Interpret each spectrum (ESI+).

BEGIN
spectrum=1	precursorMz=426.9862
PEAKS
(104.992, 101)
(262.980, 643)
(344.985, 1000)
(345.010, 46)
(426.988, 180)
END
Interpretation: Reads as inorganic or metal-containing ion. Observed at 0.4 min.

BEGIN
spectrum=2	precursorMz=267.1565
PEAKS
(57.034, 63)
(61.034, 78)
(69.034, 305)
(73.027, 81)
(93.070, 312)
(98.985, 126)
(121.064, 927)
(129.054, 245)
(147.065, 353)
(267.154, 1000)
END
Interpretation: Small ions: 73.027 C3H5O2+, 69.034 C4H5O+, 57.034 C3H5O+. Ranked ion formulas (unconfirmed): C15H23O4+ (74% of fragment height). Observed at 0.5 min.

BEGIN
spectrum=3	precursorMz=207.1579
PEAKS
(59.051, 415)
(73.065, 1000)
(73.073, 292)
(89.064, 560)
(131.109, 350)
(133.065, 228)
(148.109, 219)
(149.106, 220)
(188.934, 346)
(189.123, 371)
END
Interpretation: Not annotated. Observed at 0.5 min.

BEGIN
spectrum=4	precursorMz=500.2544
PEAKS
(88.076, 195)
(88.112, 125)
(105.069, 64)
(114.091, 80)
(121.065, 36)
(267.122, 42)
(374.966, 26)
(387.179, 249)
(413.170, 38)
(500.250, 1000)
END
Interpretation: Small ions: 88.112 C5H14N+, 88.076 C4H10NO+. Observed at 0.5 min.

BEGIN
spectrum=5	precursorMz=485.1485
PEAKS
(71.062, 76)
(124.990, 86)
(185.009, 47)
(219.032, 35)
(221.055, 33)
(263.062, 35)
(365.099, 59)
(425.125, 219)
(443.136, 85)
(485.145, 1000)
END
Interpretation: Losses from the precursor: C2H2O to 443.136, C2H4O2 to 425.125. Small ions: 71.062 C3H7N2+. Ranked ion formulas (unconfirmed): C23H25N4O6S+ (86% of fragment height). Observed at 0.6 min.

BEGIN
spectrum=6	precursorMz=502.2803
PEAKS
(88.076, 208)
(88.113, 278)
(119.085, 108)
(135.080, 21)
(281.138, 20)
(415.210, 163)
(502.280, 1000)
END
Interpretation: Small ions: 119.085 C9H11+, 88.113 C5H14N+, 88.076 C4H10NO+. Ranked ion formulas (unconfirmed): C28H40NO7+ (93% of fragment height). Observed at 0.6 min.

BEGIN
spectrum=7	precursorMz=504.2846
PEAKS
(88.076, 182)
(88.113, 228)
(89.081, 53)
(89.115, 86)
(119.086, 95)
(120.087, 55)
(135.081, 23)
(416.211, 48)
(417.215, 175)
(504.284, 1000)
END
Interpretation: Small ions: 119.086 C9H11+, 88.113 C5H14N+, 88.076 C4H10NO+. Observed at 0.7 min.

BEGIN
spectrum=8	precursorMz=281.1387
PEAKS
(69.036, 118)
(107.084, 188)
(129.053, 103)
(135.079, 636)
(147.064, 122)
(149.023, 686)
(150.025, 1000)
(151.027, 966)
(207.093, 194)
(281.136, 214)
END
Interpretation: The ion is C15H21O5+. A better scan would help confirm this. Some main peaks are unassigned, so the spectrum may be mixed. Observed at 0.7 min.

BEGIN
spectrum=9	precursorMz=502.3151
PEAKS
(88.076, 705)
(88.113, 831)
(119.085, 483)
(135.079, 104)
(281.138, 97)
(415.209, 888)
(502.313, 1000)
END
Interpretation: Ranked ion formulas (unconfirmed): C29H44NO6+ (83% of fragment height). If C29H44NO6+: main product ions: 415.209 C24H31O6+, 281.138 C15H21O5+, 135.079 C9H11O+, 119.085 C9H11+. Observed at 0.8 min.

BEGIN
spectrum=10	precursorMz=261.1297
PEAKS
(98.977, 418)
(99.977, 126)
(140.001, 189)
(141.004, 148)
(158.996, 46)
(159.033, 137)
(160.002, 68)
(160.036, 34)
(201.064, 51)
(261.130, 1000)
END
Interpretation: Probably not a sample metabolite as such: calcium adduct ion, CaC10H25N2OS+. Observed at 0.9 min.

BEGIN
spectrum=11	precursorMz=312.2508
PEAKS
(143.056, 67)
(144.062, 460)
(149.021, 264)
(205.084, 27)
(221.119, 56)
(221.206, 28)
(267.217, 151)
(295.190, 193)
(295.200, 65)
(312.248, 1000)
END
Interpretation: Tentatively N,N-bis(2-hydroxyethyl)dodecan-1-amine oxide, CCCCCCCCCCCC[N+]([O-])(CCO)CCO or a related isomer (C16H35NO3, [M+Na]+). Observed at 0.9 min.

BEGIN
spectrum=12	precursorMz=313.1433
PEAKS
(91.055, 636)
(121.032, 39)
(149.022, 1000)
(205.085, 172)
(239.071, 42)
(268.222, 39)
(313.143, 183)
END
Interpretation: Tentatively Benzyl butyl phthalate, CCCCOC(=O)c1ccccc1C(=O)OCc1ccccc1 or a related isomer (C19H20O4, [M+H]+). Class: Benzene and substituted derivatives. Observed at 0.9 min.
Peak formulas, by exact mass: 313.143 precursor; 239.071 C15H11O3+ (loss of C4H10O); 205.085 C12H13O3+; 149.022 C8H5O3+; 91.055 C7H7+
Possible structures for C19H20O4 [M+H]+ (probability): Benzyl butyl phthalate, CCCCOC(=O)c1ccccc1C(=O)OCc1ccccc1 58%; other 42%

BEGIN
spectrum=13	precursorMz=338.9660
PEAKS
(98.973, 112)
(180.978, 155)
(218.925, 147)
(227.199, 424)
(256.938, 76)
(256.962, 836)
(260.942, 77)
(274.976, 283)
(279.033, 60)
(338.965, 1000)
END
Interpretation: Reads as inorganic or metal-containing ion. Observed at 0.9 min.

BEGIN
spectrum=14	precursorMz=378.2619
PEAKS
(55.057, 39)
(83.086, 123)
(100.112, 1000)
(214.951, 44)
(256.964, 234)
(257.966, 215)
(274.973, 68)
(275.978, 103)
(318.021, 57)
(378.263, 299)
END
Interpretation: Ion C22H36NO4+, likely [M+H]+ of C22H35NO4; structure open. Class: Benzene and substituted derivatives. Observed at 0.9 min.
Peak formulas, by exact mass: 378.263 precursor; 100.112 C6H14N+; 83.086 C6H11+

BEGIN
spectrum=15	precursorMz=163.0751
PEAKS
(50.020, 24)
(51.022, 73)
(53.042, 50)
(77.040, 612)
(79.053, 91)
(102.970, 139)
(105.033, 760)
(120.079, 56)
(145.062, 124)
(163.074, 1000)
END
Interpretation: Tentative composition C10H11O2+. The call may need more than this one scan. Observed at 0.9 min.

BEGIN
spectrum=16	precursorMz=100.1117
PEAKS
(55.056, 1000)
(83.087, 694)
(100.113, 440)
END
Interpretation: The ion is C6H14N+. Observed at 1.0 min.

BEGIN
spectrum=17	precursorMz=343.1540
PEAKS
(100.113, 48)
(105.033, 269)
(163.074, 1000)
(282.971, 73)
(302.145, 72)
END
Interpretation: Tentatively Di(propylene glycol) dibenzoate, CC(COCC(C)OC(=O)c1ccccc1)OC(=O)c1ccccc1 (C20H22O5, [M+H]+). Class: Benzene and substituted derivatives. Observed at 1.0 min.
Peak formulas, by exact mass: 163.074 C10H11O2+; 105.033 C7H5O+
Possible structures for C20H22O5 [M+H]+ (probability): Di(propylene glycol) dibenzoate, CC(COCC(C)OC(=O)c1ccccc1)OC(=O)c1ccccc1 69%; 2-(2-benzoyloxypropoxy)propyl benzoate, CC(COC(=O)c1ccccc1)OCC(C)OC(=O)c1ccccc1 9%; 3-(3-benzoyloxypropoxy)propyl benzoate, O=C(OCCCOCCCOC(=O)c1ccccc1)c1ccccc1 8%; 2-(1-benzoyloxypropan-2-yloxy)propyl benzoate, CC(COC(=O)c1ccccc1)OC(C)COC(=O)c1ccccc1 8%; other 6%

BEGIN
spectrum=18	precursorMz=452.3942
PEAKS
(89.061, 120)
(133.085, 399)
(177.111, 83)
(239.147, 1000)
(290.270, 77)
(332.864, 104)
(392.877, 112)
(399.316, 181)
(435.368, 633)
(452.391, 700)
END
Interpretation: Tentatively CCCCCCCCCCCCCCOCCOCCOCCOCCOCCO or a related isomer (C24H50O6, [M+NH4]+). Class: Organooxygen compounds. Observed at 1.2 min.
Peak formulas, by exact mass: 452.391 precursor; 435.368 C24H51O6+ (loss of NH3); 290.270 C16H36NO3+; 239.147 C10H23O6+
Possible structures for C24H50O6 [M+NH4]+ (probability): CCCCCCCCCCCCCCOCCOCCOCCOCCOCCO 25%; CCCCCCCCCCCCC(C)OCCOCCOCCOCCOCCO (in silico) 5%; other 70%

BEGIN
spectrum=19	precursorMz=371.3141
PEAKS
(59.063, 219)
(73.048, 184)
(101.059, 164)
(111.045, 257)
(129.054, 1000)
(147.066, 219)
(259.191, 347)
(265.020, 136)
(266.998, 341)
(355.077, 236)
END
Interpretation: The ion is C22H43O4+. A better scan would help confirm this. Observed at 1.4 min.
Peak formulas, by exact mass: 259.191 C14H27O4+; 147.066 C6H11O4+; 129.054 C6H9O3+; 111.045 C6H7O2+; 101.059 C5H9O2+

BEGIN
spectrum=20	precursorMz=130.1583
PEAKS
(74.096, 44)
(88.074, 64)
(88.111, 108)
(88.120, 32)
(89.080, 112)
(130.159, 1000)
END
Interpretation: The ion is C8H20N+. Observed at 1.4 min.

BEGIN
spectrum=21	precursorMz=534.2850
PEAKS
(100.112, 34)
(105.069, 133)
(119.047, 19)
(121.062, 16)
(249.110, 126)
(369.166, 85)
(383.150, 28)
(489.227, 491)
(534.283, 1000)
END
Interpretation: Losses from the precursor: C2H7N to 489.227. Small ions: 100.112 C6H14N+. Ranked ion formulas (unconfirmed): C27H45NNaO6S+ (94% of fragment height). Observed at 1.5 min.

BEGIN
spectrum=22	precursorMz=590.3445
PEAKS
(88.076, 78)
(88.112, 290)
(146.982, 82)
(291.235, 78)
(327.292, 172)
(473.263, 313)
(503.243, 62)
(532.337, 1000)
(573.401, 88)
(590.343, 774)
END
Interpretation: Tentative composition C27H54NNaO9P+. Another ion of the same compound would help confirm this. Observed at 1.8 min.
Peak formulas, by exact mass: 590.343 precursor; 146.982 C2H5NaO4P+; 88.112 C5H14N+; 88.076 C4H10NO+

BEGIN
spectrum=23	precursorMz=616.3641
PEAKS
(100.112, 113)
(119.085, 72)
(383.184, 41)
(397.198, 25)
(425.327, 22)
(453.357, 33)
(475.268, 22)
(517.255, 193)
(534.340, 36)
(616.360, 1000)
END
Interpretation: Small ions: 100.112 C6H14N+. Ranked ion formulas (unconfirmed): C38H50NO6+ (81% of fragment height). Observed at 1.9 min.

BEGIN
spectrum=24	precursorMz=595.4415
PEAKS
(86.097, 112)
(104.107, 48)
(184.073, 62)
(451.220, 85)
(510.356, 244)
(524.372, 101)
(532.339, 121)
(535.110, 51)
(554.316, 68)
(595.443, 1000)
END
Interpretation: Tentatively the lipid LPC 22:1 or its isomer PC O-22:1 (C30H60NO7P, [M+NH4]+). Observed at 2.1 min.
Peak formulas, by exact mass: 595.443 precursor; 524.372 C26H55NO7P+ (loss of C4H9N); 510.356 C25H53NO7P+ (loss of C5H11N); 184.073 C5H15NO4P+; 104.107 C5H14NO+; 86.097 C5H12N+

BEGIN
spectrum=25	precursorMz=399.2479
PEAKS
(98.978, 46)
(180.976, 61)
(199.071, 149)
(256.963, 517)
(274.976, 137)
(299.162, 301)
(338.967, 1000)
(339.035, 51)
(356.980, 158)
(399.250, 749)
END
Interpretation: Tentative composition C18H40O7P+. Observed at 2.2 min.

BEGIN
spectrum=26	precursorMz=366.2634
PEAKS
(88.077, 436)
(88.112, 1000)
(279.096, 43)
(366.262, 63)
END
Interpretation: Tentative composition C21H36NO4+. Observed at 2.2 min.
Peak formulas, by exact mass: 366.262 precursor; 88.112 C5H14N+; 88.077 C4H10NO+

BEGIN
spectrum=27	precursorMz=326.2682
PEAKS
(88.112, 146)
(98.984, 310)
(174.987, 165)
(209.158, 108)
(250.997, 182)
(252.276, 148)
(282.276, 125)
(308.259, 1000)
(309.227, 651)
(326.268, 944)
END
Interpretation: Tentative composition C19H36NO3+. Observed at 2.3 min.

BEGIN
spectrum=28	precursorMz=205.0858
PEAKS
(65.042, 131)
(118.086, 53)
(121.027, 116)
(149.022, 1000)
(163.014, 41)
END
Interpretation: Likely Monobutyl phthalate, CCCCOC(=O)c1ccccc1C(=O)O or a close isomer (C12H14O4, [M+H-H2O]+). Class: Benzene and substituted derivatives. Observed at 2.4 min.
Peak formulas, by exact mass: 149.022 C8H5O3+ (loss of C4H8); 121.027 C7H5O2+ (loss of C5H8O)
Possible structures for C12H14O4 [M+H-H2O]+ (probability): Monobutyl phthalate, CCCCOC(=O)c1ccccc1C(=O)O 43%; other 57%

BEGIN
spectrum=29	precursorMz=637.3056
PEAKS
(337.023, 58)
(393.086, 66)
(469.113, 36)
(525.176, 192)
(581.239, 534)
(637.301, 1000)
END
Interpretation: Tentative composition C33H51O8P2+. Another ion of the same compound would help confirm this. Observed at 2.6 min.
Peak formulas, by exact mass: 637.301 precursor; 581.239 C29H43O8P2+ (loss of C4H8); 525.176 C25H35O8P2+; 393.086 C15H23O8P2+

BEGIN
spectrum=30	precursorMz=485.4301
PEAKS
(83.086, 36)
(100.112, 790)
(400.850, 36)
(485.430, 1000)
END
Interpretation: Ranked ion formulas (unconfirmed): C28H57N2O4+ (53% of fragment height). The first would be C28H56N2O4 as [M+H]+. If C28H57N2O4+: main product ions: 100.112 C6H14N+, 83.086 C6H11+. Observed at 3.1 min.

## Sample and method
Preparation in this study: Serum lipid extraction.
Run details: run type: standard; material: lipid standards; method: LC-QTOF positive mode
Title: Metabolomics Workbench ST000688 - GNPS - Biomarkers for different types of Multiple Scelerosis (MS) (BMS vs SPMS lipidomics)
